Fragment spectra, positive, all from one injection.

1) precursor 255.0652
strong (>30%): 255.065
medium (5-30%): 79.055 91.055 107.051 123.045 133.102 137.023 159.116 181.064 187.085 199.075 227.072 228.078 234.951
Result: Ion C15H11O4+, likely [M+H]+ of C15H10O4; structure open. It comes off at 4.6 min.

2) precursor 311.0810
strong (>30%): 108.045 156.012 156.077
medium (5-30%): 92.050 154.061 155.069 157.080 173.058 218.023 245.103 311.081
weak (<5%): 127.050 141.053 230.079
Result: [M+H]+ of C12H14N4O4S, probably Sulfadimethoxine, COc1cc(NS(=O)(=O)c2ccc(N)cc2)nc(OC)n1. Likely class: Benzene and substituted derivatives. It comes off at 4.6 min.
Peak formulas, by exact mass: 311.081 = C12H15N4O4S+ (precursor); 245.103 = C12H13N4O2+ loss of H2O2S; 218.023 = C6H8N3O4S+ (*S(=O)(=O)Nc1cc(OC)nc(OC)n1); 156.077 = C6H10N3O2+ (*Nc1cc(OC)nc(OC)n1); 156.012 = C6H6NO2S+ (*S(=O)(=O)c1ccc(N)cc1); 154.061 = C6H8N3O2+ (*Nc1cc(OC)nc(OC)n1); 127.050 = C5H7N2O2+; 108.045 = C6H6NO+; 92.050 = C6H6N+ (*c1ccc(N)cc1)
Candidates for C12H14N4O4S [M+H]+, with the chance of each: Sulfadimethoxine, COc1cc(NS(=O)(=O)c2ccc(N)cc2)nc(OC)n1: 0.79; sulphamoprine, COc1cc(OC)nc(NS(=O)(=O)c2ccc(N)cc2)n1: 0.09; Sulfadoxine, COc1ncnc(NS(=O)(=O)c2ccc(N)cc2)c1OC: 0.05; other: 0.07

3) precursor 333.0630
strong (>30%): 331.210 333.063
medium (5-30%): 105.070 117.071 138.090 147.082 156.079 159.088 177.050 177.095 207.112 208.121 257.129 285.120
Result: Composition C12H14N4NaO4S+; not identified further. Another ion of the same compound would help confirm this. It comes off at 4.6 min.

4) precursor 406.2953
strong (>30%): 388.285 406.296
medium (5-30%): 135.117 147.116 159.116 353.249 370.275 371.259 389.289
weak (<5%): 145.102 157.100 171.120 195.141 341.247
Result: Ion C24H40NO4+, likely [M+H]+ of C24H39NO4; structure open. Likely class: Steroids and steroid derivatives. It comes off at 4.7 min.
Peak formulas, by exact mass: 406.296 = C24H40NO4+ (precursor); 388.285 = C24H38NO3+ loss of H2O; 371.259 = C24H35O3+ loss of H2O + NH3; 370.275 = C24H36NO2+ loss of 2 H2O; 353.249 = C24H33O2+ loss of 2 H2O + NH3; 341.247 = C23H33O2+ loss of CH7NO2; 145.102 = C11H13+; 135.117 = C10H15+
Candidates for C24H39NO4 [M+H]+, with the chance of each: CC(CCC(=O)O)C1CCC2C3C(=NO)CC4CC(O)CCC4(C)C3CCC12C: 0.13; CC(CCC(=O)O)C1CCC2C3NC(=O)CC4CC(O)CCC4(C)C3CCC12C: 0.10; CC(CCC(=O)O)C1CCC2C3CCC4CC(O)CCC4(C)C3CC(=O)NC12C: 0.06; CC(CCC(=O)O)C1CCC2C3C(N)C(=O)C4CC(O)CCC4(C)C3CCC12C (in silico): 0.06; CC(CCC(=O)O)C1CCC2C1(C)CCC1C3(C)CCC(O)CC3CC(=O)C12N: 0.04; other: 0.61

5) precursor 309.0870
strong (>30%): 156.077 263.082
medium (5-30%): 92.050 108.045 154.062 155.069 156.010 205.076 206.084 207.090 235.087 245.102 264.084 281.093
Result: [M+H]+ of C17H12N2O4, probably Flazin, O=C(O)c1cc2c([nH]c3ccccc32)c(-c2ccc(CO)o2)n1. Likely class: Harmala alkaloids. It comes off at 4.7 min.
Peak formulas, by exact mass: 281.093 = C16H13N2O3+ loss of CO; 263.082 = C16H11N2O2+ loss of CH2O2; 235.087 = C15H11N2O+ loss of C2H2O3; 206.084 = C14H10N2+•; 205.076 = C14H9N2+; 108.045 = C6H6NO+; 92.050 = C6H6N+
Candidates for C17H12N2O4 [M+H]+, with the chance of each: Flazin, O=C(O)c1cc2c([nH]c3ccccc32)c(-c2ccc(CO)o2)n1: 0.75; other: 0.25

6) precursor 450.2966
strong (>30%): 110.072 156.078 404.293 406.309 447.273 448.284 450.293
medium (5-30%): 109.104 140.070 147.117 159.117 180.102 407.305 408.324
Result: Formula candidates: C24H40N3O5+ 0.82. If right, neutral C24H39N3O5, [M+H]+. If C24H40N3O5+: fragment formulas: 406.309 C23H40N3O3+, 404.293 C23H38N3O3+, 180.102 C10H14NO2+, 159.117 C12H15+, 156.078 C6H10N3O2+, 147.117 C11H15+, 140.070 C7H10NO2+, 110.072 C5H8N3+. Losses from the precursor: CO2 to 406.309, CH2O2 to 404.293. It comes off at 4.9 min.

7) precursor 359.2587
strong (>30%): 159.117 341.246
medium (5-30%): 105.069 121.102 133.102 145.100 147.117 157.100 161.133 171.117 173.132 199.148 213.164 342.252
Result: Ion C23H35O3+, likely [M+H]+ of C23H34O3; structure open. Likely class: Steroids and steroid derivatives. It comes off at 4.9 min.
Peak formulas, by exact mass: 213.164 = C16H21+; 199.148 = C15H19+; 173.132 = C13H17+; 171.117 = C13H15+; 161.133 = C12H17+; 159.117 = C12H15+; 147.117 = C11H15+; 133.102 = C10H13+; 121.102 = C9H13+
Candidates, with the chance of each: Norcholic acid, CC(CC(=O)O)C1CCC2C3C(O)CC4CC(O)CCC4(C)C3CC(O)C12C as [M+H-2H2O]+: 0.09; Pregnenolone acetate, CC(=O)OC1CCC2(C)C(=CCC3C2CCC2(C)C(C(C)=O)CCC32)C1 as [M+H]+: 0.04; other: 0.87

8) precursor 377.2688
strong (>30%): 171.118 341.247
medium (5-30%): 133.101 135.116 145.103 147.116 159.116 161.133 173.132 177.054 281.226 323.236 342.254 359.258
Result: [M+H-H2O]+ of C23H38O5; best candidate, uncertain: Norcholic acid, CC(CC(=O)O)C1CCC2C3C(O)CC4CC(O)CCC4(C)C3CC(O)C12C. Likely class: Steroids and steroid derivatives. It comes off at 4.9 min.
Peak formulas, by exact mass: 359.258 = C23H35O3+ loss of H2O; 341.247 = C23H33O2+ loss of 2 H2O; 281.226 = C21H29+ loss of C2H8O4; 173.132 = C13H17+; 161.133 = C12H17+; 147.116 = C11H15+; 135.116 = C10H15+; 133.101 = C10H13+
Candidates, with the chance of each: Norcholic acid, CC(CC(=O)O)C1CCC2C3C(O)CC4CC(O)CCC4(C)C3CC(O)C12C as [M+H-H2O]+: 0.57; Noravicholic acid, CC(CC(=O)O)C1C(O)CC2C3C(O)CC4CC(O)CCC4(C)C3CCC21C as [M+H-H2O]+: 0.06; CC(CC(=O)O)C1CCC2C3C=CC4CC(O)CCC4(C)C3CC(O)C12C as [M+H]+: 0.05; Norhyocholic acid, CC(CC(=O)O)C1CCC2C3C(O)C(O)C4CC(O)CCC4(C)C3CCC12C as [M+H-H2O]+: 0.03; other: 0.29

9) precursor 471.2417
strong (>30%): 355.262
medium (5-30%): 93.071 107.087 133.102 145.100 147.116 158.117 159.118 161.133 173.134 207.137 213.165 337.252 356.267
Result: Small ions: 173.134 C13H17+, 161.133 C12H17+, 159.118 C12H15+, 147.116 C11H15+, 133.102 C10H13+. It comes off at 5.1 min.

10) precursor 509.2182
strong (>30%): 184.074 411.250 413.266 429.261
medium (5-30%): 159.118 355.262 356.268 412.256 414.269 430.264 463.242 481.254 507.279 507.322
Result: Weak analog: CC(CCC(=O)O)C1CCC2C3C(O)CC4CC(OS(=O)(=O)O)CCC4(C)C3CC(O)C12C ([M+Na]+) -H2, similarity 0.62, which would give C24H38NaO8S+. Formula candidates: C24H38NaO8S+ 0.16. Losses from the precursor: SO3 to 429.261. Small ions: 159.118 C12H15+. It comes off at 5.1 min.

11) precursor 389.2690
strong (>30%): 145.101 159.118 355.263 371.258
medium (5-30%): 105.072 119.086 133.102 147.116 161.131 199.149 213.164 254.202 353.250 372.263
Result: Tentatively alpha-Phocaecholic acid, CC(CC(O)C(=O)O)C1CCC2C3C(O)CC4CC(O)CCC4(C)C3CC(O)C12C or a related isomer (C24H40O6, [M+H-2H2O]+). Likely class: Steroids and steroid derivatives. It comes off at 5.1 min.
Peak formulas, by exact mass: 371.258 = C24H35O3+ loss of H2O; 213.164 = C16H21+; 199.149 = C15H19+; 159.118 = C12H15+; 145.101 = C11H13+; 133.102 = C10H13+; 119.086 = C9H11+
Candidates for C24H40O6 [M+H-2H2O]+, with the chance of each: alpha-Phocaecholic acid, CC(CC(O)C(=O)O)C1CCC2C3C(O)CC4CC(O)CCC4(C)C3CC(O)C12C: 0.26; other: 0.74

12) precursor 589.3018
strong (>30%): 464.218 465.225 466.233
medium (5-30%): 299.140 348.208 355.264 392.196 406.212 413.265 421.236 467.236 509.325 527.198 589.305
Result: Ion C33H41N4O6+, likely [M+H]+ of C33H40N4O6; structure open. Likely class: Tetrapyrroles and derivatives. It comes off at 5.2 min.
Peak formulas, by exact mass: 589.305 = C33H41N4O6+ (precursor); 466.233 = C26H32N3O5+; 465.225 = C26H31N3O5+•; 464.218 = C26H30N3O5+; 421.236 = C22H33N2O6+; 406.212 = C24H28N3O3+; 392.196 = C23H26N3O3+; 355.264 = C24H35O2+; 348.208 = C22H26N3O+; 299.140 = C17H19N2O3+
Candidates for C33H40N4O6 [M+H]+, with the chance of each: CC=C1C(=CC2=NC(=Cc3[nH]c(CC4NC(=O)C(CC)=C4C)c(C)c3CCC(=O)O)C(CCC(=O)O)=C2C)NC(=O)C1C (in silico): 0.13; other: 0.87

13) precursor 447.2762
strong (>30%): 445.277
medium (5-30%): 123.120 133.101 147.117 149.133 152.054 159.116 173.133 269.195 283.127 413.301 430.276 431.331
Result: Small ions: 173.133 C13H17+, 149.133 C11H17+, 147.117 C11H15+, 133.101 C10H13+. It comes off at 5.3 min.

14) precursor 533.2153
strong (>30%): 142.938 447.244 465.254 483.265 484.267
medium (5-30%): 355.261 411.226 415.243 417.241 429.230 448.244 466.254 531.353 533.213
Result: Unassigned. It comes off at 5.3 min.

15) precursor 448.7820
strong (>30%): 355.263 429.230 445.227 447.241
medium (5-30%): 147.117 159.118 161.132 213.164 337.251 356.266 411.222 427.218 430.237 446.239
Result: Small ions: 147.117 C11H15+. It comes off at 5.5 min.

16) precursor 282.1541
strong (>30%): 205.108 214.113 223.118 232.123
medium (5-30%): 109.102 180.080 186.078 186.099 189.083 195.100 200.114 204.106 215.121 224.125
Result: Small ions: 109.102 C8H13+. It comes off at 5.7 min.

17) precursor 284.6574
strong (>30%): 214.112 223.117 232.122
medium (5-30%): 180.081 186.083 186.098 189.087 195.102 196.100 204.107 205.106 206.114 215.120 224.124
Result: Unknown. It comes off at 5.7 min.

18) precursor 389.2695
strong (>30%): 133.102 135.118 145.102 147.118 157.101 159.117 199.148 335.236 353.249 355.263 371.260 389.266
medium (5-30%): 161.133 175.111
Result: Tentatively CC(CCC(=O)O)C1CCC2C3C(=O)C(O)C4CC(O)CCC4(C)C3CCC12C or a related isomer (C24H38O5, [M+H-H2O]+). Likely class: Steroids and steroid derivatives. It comes off at 5.7 min.
Peak formulas, by exact mass: 389.266 = C24H37O4+ (precursor); 371.260 = C24H35O3+ loss of H2O; 353.249 = C24H33O2+ loss of 2 H2O; 335.236 = C24H31O+ loss of 3 H2O; 199.148 = C15H19+; 175.111 = C12H15O+; 161.133 = C12H17+; 159.117 = C12H15+; 157.101 = C12H13+; 147.118 = C11H15+; 145.102 = C11H13+; 133.102 = C10H13+
Candidates, with the chance of each: 3,12-Diketocholanic acid, CC(CCC(=O)O)C1CCC2C3CCC4CC(=O)CCC4(C)C3CC(=O)C12C as [M+H]+: 0.27; CC(CCC(=O)O)C1CCC2C3C(=O)C(O)C4CC(O)CCC4(C)C3CCC12C as [M+H-H2O]+: 0.06; 7-Ketodeoxycholic acid, CC(CCC(=O)O)C1CCC2C3C(=O)CC4CC(O)CCC4(C)C3CC(O)C12C as [M+H-H2O]+: 0.04; 3,7-Diketocholanic acid, CC(CCC(=O)O)C1CCC2C3C(=O)CC4CC(=O)CCC4(C)C3CCC12C as [M+H]+: 0.03; CC(CCC(=O)O)C1CCC2C3C(=O)CC4CC(O)CCC4(C)C3C(O)CC12C as [M+H-H2O]+: 0.03; other: 0.57

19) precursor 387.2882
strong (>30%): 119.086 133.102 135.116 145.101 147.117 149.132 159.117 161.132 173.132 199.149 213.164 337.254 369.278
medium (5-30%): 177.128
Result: [M+H-2H2O]+ of C25H42O5; probably COC(=O)CCC(C)C1CCC2C3C(O)C(O)C4CC(O)CCC4(C)C3CCC12C or a near isomer. Likely class: Steroids and steroid derivatives. It comes off at 6.0 min.
Peak formulas, by exact mass: 369.278 = C25H37O2+ loss of H2O; 337.254 = C24H33O+ loss of CH6O2; 213.164 = C16H21+; 199.149 = C15H19+; 177.128 = C12H17O+; 173.132 = C13H17+; 161.132 = C12H17+; 159.117 = C12H15+; 149.132 = C11H17+; 147.117 = C11H15+; 145.101 = C11H13+; 135.116 = C10H15+; 133.102 = C10H13+; 119.086 = C9H11+
Candidates, with the chance of each: COC(=O)CCC(C)C1CCC2C3C(O)C(O)C4CC(O)CCC4(C)C3CCC12C as [M+H-2H2O]+: 0.23; COC(=O)CCC(C)C1CCC2C3C(O)CC4(O)CC(O)CCC4(C)C3CCC12C as [M+H-2H2O]+: 0.08; COC(=O)CCC(C)C1CCC2C3CC(=O)C4CC(O)CCC4(C)C3CCC12C as [M+H-H2O]+: 0.04; other: 0.65

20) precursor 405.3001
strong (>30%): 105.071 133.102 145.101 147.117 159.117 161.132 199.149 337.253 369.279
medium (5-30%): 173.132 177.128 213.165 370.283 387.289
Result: [M+H]+ of C25H40O4; probably COC(=O)CCC(C)C1CCC2C3CC(=O)C4CC(O)CCC4(C)C3CCC12C or a near isomer. Likely class: Steroids and steroid derivatives. It comes off at 6.3 min.
Peak formulas, by exact mass: 387.289 = C25H39O3+ loss of H2O; 369.279 = C25H37O2+ loss of 2 H2O; 337.253 = C24H33O+ loss of CH8O3; 213.165 = C16H21+; 199.149 = C15H19+; 177.128 = C12H17O+; 173.132 = C13H17+; 161.132 = C12H17+; 159.117 = C12H15+; 147.117 = C11H15+; 145.101 = C11H13+; 133.102 = C10H13+; 105.071 = C8H9+
Candidates for C25H40O4 [M+H]+, with the chance of each: COC(=O)CCC(C)C1CCC2C3C(=O)CC4CC(O)CCC4(C)C3CCC12C: 0.24; COC(=O)CCC(C)C1CCC2C3CC(=O)C4CC(O)CCC4(C)C3CCC12C: 0.08; other: 0.68

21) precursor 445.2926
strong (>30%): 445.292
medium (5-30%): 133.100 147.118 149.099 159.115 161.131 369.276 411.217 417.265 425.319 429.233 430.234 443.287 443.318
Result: Small ions: 147.118 C11H15+. It comes off at 6.3 min.

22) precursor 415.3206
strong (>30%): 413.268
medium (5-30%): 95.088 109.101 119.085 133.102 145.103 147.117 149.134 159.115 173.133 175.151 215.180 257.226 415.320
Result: Composition C27H43O3+; not identified further. Much of the strong signal is not assigned to this ion. It comes off at 6.4 min.

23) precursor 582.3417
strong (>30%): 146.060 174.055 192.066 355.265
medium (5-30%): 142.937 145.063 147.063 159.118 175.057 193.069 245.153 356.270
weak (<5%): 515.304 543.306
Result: Ion C34H48NO7+, likely [M+H]+ of C34H47NO7; structure open. A better scan would help confirm this. It comes off at 6.6 min.
Peak formulas, by exact mass: 355.265 = C24H35O2+; 192.066 = C10H10NO3+; 174.055 = C10H8NO2+; 159.118 = C12H15+; 146.060 = C9H8NO+
Candidates for C34H47NO7 [M+H]+, with the chance of each: CC(CCC(=O)O)C1CCC2C3C(O)CC4CC(OC(=O)CC5C(=O)Nc6ccccc65)CCC4(C)C3CC(O)C12C (in silico): 0.16; other: 0.84

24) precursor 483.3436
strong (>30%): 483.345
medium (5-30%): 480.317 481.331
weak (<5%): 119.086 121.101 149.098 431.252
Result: Small ions: 121.101 C9H13+, 119.086 C9H11+. It comes off at 6.8 min.

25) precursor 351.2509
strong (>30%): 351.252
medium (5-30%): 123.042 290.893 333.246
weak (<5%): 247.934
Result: Tentative composition C19H36NaO4+. Another ion of the same compound would help confirm this. It comes off at 7.0 min.

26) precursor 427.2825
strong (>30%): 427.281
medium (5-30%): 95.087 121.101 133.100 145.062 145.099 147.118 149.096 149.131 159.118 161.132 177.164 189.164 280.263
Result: Tentative composition C25H40NaO4+. It comes off at 7.0 min.
Peak formulas, by exact mass: 189.164 = C14H21+; 177.164 = C13H21+; 161.132 = C12H17+; 159.118 = C12H15+; 149.096 = C10H13O+; 147.118 = C11H15+; 121.101 = C9H13+; 95.087 = C7H11+

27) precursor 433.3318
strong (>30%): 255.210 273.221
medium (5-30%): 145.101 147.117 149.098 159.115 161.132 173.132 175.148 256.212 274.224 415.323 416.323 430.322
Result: Tentatively Barbourgenin, CC1C2C(CC3C4CCC5CC(O)CCC5(C)C4CCC32C)OC12CCC(CO)CO2 or a related isomer (C27H44O4, [M+H]+). It comes off at 7.5 min.
Peak formulas, by exact mass: 415.323 = C27H43O3+ loss of H2O; 273.221 = C19H29O+; 255.210 = C19H27+; 175.148 = C13H19+; 173.132 = C13H17+; 147.117 = C11H15+; 145.101 = C11H13+

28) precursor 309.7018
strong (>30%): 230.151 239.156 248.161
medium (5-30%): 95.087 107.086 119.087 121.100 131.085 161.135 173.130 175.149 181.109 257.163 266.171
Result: Small ions: 107.086 C8H11+. It comes off at 7.9 min.

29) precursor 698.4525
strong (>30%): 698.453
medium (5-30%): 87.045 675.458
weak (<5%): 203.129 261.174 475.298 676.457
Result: Likely siloxane background ion. A better scan would help confirm this. It comes off at 9.8 min.

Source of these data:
Organism: Mus musculus
Instrument: maXis
Study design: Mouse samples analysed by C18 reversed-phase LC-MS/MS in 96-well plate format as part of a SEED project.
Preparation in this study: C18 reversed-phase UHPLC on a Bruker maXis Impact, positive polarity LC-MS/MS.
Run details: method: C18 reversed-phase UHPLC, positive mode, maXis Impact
Study: SEED - select analysis files
MassIVE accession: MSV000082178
